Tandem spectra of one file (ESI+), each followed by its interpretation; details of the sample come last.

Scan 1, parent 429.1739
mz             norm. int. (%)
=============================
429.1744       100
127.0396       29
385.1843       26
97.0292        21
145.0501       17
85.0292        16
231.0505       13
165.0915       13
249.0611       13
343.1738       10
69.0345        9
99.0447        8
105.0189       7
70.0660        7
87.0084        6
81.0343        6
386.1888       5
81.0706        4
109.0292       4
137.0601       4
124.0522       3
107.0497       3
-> Mass differences fit CO2 to 385.1843, C3H2O3 to 343.1738. Fragments with one fitting formula: 145.0501 C6H9O4+, 127.0396 C6H7O3+, 109.0292 C6H5O2+, 107.0497 C7H7O+, 105.0189 C3H5O4+, 99.0447 C5H7O2+, 97.0292 C5H5O2+, 87.0084 C3H3O3+, 85.0292 C4H5O2+, 81.0706 C6H9+, 81.0343 C5H5O+. No confident formula. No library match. Eluted at 12.5 min.

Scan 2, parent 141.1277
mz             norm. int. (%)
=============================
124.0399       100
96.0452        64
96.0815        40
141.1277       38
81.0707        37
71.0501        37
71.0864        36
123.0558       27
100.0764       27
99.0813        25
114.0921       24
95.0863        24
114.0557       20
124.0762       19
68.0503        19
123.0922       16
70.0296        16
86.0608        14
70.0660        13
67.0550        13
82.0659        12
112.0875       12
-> Mass differences fit C3H6 to 99.0813, C2H6O to 95.0863. Fragments with one fitting formula: 112.0875 C5H10N3+, 99.0813 C6H11O+, 96.0815 C6H10N+, 95.0863 C7H11+, 82.0659 C5H8N+, 81.0707 C6H9+, 71.0864 C5H11+, 70.0660 C4H8N+, 68.0503 C4H6N+, 67.0550 C5H7+. No confident formula. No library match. Eluted at 12.6 min.

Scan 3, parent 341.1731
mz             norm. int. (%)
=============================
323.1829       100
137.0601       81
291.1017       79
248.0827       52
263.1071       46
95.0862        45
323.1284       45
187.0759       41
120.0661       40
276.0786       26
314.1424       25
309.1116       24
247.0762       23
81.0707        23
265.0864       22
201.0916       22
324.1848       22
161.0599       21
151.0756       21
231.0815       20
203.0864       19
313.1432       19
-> Ion formula probably C16H30KO5+. This ion alone may not settle the call. Eluted at 12.6 min.

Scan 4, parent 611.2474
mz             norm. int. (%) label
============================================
611.2484       100            precursor
189.0529       38             C9H10NaO3+
159.0422       36             C8H8NaO2+
414.1663       17             C21H27NaO7+•
190.0598       10
399.1433       6              C20H24NaO7+
415.1694       6
111.0422       4              C4H8NaO2+
160.0452       3
326.1139       1
400.1467       1
-> Tentatively COc1cc(CC(CO)C(CO)Cc2cc(OC)c(O)c(OC)c2)ccc1OC(CO)C(O)c1ccc(O)c(CO)c1 or a related isomer (C31H40O11, [M+Na]+). Eluted at 12.6 min.

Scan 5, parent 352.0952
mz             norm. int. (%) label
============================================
352.0954       100            precursor
107.0496       9              C7H7O+
255.1021       8              C16H15O3+
60.0456        7              C2H6NO+
128.9538       7
-> Ion formula probably C18H19KNO4+. This ion alone may not settle the call. Eluted at 12.6 min.

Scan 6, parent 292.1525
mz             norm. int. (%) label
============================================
292.1529       100            precursor
275.2017       13
93.0707        6              C7H9+
81.0707        5              C6H9+
69.0708        5              C5H9+
121.0655       5              C8H9O+
95.0865        4              C7H11+
79.0550        4              C6H7+
107.0863       4              C8H11+
67.0551        3              C5H7+
119.0863       3              C9H11+
105.0705       3              C8H9+
121.1020       3              C9H13+
95.0498        3              C6H7O+
91.0550        3              C7H7+
109.1017       3              C8H13+
133.1017       3              C10H13+
83.0863        2              C6H11+
81.0342        2              C5H5O+
131.0858       2              C10H11+
149.0967       2              C10H13O+
125.0966       2              C8H13O+
-> Likely formula C14H23NO4 ([M+Na]+, ion C14H23NNaO4+). This ion alone may not settle the call. Eluted at 12.6 min.

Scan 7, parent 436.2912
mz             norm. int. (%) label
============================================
106.0506       100            C3H8NO3+
107.0498       81             C7H7O+
60.0454        38             C2H6NO+
382.2601       34             C21H36NO5+
331.1665       30
95.0862        13             C7H11+
93.0706        11             C7H9+
88.0401        10             C3H6NO2+
383.2661       10
105.0705       10             C8H9+
81.0707        10             C6H9+
107.0862       9              C8H11+
271.1447       9
277.2178       8              C18H29O2+
418.2824       8              C21H40NO7+
69.0706        8              C5H9+
364.2506       8              C21H34NO4+
135.1178       8              C10H15+
165.1285       7              C11H17O+
161.1335       7              C12H17+
121.1018       7              C9H13+
95.0500        7              C6H7O+
-> Likely formula C21H41NO8 ([M+H]+, ion C21H42NO8+). Eluted at 12.6 min.

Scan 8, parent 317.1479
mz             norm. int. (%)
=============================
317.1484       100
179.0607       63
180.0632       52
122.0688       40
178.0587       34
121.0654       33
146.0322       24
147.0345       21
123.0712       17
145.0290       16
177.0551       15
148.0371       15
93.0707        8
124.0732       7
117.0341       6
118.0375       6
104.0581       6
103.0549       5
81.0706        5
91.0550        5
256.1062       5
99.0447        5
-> Fragments with one fitting formula: 121.0654 C8H9O+, 103.0549 C8H7+, 99.0447 C5H7O2+, 93.0707 C7H9+, 91.0550 C7H7+, 81.0706 C6H9+. No confident formula. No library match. Eluted at 12.6 min.

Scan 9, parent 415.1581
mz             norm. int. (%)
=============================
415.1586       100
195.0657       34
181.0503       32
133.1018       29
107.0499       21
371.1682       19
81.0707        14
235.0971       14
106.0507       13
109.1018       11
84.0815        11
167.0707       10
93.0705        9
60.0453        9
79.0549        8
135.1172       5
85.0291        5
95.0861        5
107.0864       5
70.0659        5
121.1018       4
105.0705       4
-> Fragments with one fitting formula: 135.1172 C10H15+, 133.1018 C10H13+, 121.1018 C9H13+, 109.1018 C8H13+, 107.0864 C8H11+, 107.0499 C7H7O+, 106.0507 C3H8NO3+, 105.0705 C8H9+, 95.0861 C7H11+, 93.0705 C7H9+, 85.0291 C4H5O2+, 84.0815 C5H10N+, 81.0707 C6H9+, 79.0549 C6H7+, 70.0659 C4H8N+. Possible markers: 84.0815 (lysine or pipecolate immonium). No confident formula. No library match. Eluted at 12.6 min.

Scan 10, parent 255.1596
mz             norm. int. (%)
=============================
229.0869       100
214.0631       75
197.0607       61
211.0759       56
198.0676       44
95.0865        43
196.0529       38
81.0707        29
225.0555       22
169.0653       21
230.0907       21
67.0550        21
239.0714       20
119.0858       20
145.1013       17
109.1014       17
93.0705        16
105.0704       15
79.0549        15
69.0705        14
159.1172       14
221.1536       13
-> Ion formula C14H23O4+; adduct and structure open. This scan alone may not settle the call. Much of the strong signal is not assigned to this ion. Eluted at 12.6 min.

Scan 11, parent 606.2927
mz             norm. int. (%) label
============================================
167.0707       100            C9H11O3+
137.0603       65             C8H9O2+
359.1497       49
232.0714       28
305.1000       21
107.0499       13             C7H7O+
341.1397       11             C20H21O5+
151.0764       10             C9H11O2+
219.1017       9
325.1082       9              C19H17O5+
161.0606       9              C10H9O2+
373.1663       9              C21H25O6+
187.0759       8              C12H11O2+
313.1420       8
291.1039       8              C19H15O3+
181.0863       8              C10H13O3+
193.0867       7              C11H13O3+
391.1710       6
153.0545       6
201.0915       6              C13H13O2+
252.7634       6
95.1038        6
-> Likely formula C31H40O11 ([M+NH4]+, ion C31H44NO11+). This scan alone may not settle the call. Eluted at 12.6 min.

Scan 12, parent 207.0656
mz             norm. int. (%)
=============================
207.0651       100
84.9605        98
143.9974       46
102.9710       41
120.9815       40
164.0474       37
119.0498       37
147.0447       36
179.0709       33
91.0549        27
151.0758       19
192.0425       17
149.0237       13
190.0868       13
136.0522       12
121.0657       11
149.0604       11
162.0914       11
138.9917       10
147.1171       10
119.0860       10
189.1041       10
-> Ion formula C11H11O4+; adduct and structure open. Eluted at 12.6 min.

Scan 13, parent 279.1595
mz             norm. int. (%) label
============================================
149.0239       100            C8H5O3+
279.1576       16             precursor
57.0708        15             C4H9+
150.0275       12
168.0427       6
81.0705        3
-> Likely formula C16H22O4 ([M+H]+, ion C16H23O4+). Likely class: Benzene and substituted derivatives. Eluted at 12.6 min.
Candidates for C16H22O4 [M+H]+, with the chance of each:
Dibutyl phthalate, CCCCOC(=O)c1ccccc1C(=O)OCCCC: 0.30
Diisobutyl phthalate, CC(C)COC(=O)c1ccccc1C(=O)OCC(C)C: 0.09
other: 0.61

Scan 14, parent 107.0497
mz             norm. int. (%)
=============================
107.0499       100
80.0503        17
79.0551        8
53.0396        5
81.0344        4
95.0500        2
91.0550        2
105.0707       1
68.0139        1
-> Ion formula C7H7O+; adduct and structure open. Eluted at 12.6 min.

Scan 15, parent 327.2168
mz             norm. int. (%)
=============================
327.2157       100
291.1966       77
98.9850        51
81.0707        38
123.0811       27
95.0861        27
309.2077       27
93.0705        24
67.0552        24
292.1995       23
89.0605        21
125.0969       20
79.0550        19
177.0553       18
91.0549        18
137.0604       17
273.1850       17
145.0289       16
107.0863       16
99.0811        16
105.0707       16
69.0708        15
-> Mass differences fit H2O to 309.2077, 2 H2O to 291.1966, 3 H2O to 273.1850. Fragments with one fitting formula: 137.0604 C8H9O2+, 125.0969 C8H13O+, 123.0811 C8H11O+, 107.0863 C8H11+, 105.0707 C8H9+, 99.0811 C6H11O+, 95.0861 C7H11+, 93.0705 C7H9+, 91.0549 C7H7+, 89.0605 C4H9O2+, 81.0707 C6H9+, 79.0550 C6H7+. Possible markers: 91.0549 (benzyl or tropylium), 89.0605 (polyethylene glycol unit). No confident formula. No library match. Eluted at 12.6 min.

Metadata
Sample origin: Cyrtopodium glutiniferum
Mass spectrometer: Q Exactive Plus
Preparation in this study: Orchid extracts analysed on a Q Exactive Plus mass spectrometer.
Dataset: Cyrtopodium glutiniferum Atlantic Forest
